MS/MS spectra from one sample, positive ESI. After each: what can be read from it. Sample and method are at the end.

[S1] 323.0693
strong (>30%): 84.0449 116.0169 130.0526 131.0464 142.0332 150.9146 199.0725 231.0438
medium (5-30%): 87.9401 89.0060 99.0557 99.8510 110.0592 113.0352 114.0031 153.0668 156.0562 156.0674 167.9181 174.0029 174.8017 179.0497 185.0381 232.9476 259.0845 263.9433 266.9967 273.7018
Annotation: Formula candidates: C14H15N2O5S+, score 0.21. Eluted at 111 s. CE 15.

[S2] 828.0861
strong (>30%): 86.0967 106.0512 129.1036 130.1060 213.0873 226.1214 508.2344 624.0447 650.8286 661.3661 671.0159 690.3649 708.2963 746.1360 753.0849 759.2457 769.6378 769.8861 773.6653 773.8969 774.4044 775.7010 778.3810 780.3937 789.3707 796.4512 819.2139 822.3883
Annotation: No annotation. The spectrum may be mixed. Eluted at 125 s. CE 15.

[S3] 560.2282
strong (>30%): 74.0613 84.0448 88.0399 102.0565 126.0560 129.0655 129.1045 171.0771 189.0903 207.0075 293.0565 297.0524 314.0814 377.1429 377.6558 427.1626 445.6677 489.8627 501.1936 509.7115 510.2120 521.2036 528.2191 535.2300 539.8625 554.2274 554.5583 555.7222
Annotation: Not annotated. The spectrum may be mixed. Eluted at 141 s. CE 15.

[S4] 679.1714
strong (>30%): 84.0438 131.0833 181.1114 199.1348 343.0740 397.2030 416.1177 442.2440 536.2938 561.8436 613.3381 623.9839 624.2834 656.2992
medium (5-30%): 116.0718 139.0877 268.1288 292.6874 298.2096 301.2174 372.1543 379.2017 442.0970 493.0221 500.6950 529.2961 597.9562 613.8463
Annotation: No annotation. The spectrum may be mixed. Eluted at 192 s. CE 15.

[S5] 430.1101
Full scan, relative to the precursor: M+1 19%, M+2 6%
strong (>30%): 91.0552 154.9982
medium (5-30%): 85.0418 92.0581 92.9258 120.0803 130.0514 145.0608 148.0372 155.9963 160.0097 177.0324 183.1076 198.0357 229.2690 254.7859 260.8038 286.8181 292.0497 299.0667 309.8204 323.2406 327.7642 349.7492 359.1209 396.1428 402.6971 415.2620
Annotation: Unknown. Eluted at 310 s. CE 15.

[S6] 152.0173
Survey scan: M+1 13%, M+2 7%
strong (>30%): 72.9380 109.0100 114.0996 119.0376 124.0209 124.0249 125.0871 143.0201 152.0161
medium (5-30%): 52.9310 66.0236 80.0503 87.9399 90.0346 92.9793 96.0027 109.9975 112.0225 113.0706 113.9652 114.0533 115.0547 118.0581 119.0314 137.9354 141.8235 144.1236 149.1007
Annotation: Unassigned. Eluted at 314 s. CE 15.

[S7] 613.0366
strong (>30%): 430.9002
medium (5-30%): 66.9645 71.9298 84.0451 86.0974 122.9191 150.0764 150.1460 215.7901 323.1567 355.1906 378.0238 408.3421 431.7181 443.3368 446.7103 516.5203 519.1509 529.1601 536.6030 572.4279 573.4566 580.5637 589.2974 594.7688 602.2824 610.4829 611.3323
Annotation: Unknown. The spectrum may be mixed. Eluted at 349 s. CE 15.

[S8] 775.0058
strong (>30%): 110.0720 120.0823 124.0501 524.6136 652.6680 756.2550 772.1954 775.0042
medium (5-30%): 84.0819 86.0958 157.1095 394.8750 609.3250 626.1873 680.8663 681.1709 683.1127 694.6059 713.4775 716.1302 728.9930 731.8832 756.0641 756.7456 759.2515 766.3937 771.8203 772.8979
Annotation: Unknown. The spectrum may be mixed. Eluted at 355 s. CE 15.

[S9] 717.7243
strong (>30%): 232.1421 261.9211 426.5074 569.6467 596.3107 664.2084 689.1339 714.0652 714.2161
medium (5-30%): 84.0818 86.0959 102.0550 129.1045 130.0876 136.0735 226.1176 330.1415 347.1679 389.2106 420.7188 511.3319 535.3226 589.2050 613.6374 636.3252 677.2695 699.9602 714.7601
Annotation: No annotation. The spectrum may be mixed. Eluted at 356 s. CE 15.

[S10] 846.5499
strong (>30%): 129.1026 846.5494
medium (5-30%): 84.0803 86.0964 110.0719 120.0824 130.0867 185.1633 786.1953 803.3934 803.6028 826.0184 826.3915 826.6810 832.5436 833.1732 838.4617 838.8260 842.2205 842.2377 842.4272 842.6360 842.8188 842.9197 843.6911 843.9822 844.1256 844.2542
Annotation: No annotation. The spectrum may be mixed. Eluted at 358 s. CE 15.

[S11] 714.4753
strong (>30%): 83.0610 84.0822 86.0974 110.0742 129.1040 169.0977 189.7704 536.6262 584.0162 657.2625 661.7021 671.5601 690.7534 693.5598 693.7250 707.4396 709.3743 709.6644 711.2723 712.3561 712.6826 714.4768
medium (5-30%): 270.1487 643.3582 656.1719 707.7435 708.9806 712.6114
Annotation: No annotation. The spectrum may be mixed. Eluted at 368 s. CE 15.

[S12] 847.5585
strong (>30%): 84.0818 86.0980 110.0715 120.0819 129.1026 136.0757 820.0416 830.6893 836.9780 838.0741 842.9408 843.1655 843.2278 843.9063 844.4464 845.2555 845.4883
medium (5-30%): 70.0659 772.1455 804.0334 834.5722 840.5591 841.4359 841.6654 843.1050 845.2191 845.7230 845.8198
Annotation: No confident match or formula. The spectrum may be mixed. Eluted at 377 s. CE 15.

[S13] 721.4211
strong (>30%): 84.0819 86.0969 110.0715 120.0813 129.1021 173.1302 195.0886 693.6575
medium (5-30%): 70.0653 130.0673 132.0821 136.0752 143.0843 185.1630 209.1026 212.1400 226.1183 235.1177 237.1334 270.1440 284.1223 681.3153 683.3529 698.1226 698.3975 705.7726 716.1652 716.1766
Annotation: Not annotated. The spectrum may be mixed. Eluted at 382 s. CE 15.

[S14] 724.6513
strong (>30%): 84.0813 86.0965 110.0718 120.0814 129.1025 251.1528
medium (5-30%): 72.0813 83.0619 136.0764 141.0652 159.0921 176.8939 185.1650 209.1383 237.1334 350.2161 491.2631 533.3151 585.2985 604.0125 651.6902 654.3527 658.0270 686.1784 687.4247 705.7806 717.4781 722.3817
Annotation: Not annotated. The spectrum may be mixed. Eluted at 385 s. CE 15.

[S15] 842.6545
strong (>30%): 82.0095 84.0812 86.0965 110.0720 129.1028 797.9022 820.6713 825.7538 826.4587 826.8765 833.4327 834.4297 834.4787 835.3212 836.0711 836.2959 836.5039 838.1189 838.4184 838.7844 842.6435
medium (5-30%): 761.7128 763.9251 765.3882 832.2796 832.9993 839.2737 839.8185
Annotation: Unknown. The spectrum may be mixed. Eluted at 386 s. CE 15.

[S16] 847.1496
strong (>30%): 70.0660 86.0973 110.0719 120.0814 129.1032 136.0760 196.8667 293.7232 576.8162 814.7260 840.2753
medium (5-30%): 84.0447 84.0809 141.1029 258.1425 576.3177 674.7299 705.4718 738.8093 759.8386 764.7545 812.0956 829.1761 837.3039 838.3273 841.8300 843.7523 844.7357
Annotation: Not annotated. The spectrum may be mixed. Eluted at 388 s. CE 15.

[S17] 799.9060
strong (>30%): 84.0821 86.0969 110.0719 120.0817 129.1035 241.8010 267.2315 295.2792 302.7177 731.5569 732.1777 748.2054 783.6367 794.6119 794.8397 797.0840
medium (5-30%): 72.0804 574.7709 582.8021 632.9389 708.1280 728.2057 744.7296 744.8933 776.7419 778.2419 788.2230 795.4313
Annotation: Not annotated. The spectrum may be mixed. Eluted at 389 s. CE 15.

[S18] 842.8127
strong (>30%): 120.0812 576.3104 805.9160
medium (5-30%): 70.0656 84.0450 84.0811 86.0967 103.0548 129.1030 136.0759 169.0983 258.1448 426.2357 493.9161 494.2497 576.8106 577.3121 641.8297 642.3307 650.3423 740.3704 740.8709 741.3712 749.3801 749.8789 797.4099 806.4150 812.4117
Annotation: No confident match or formula. The spectrum may be mixed. Eluted at 390 s. CE 15.

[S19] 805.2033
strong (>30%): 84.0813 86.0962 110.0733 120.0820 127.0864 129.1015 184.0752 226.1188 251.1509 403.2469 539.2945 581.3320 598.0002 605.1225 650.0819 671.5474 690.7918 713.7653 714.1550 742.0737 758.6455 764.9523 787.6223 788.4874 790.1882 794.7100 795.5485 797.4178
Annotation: Unknown. The spectrum may be mixed. Eluted at 391 s. CE 15.

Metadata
MS platform: Waters SYNAPT G2-S
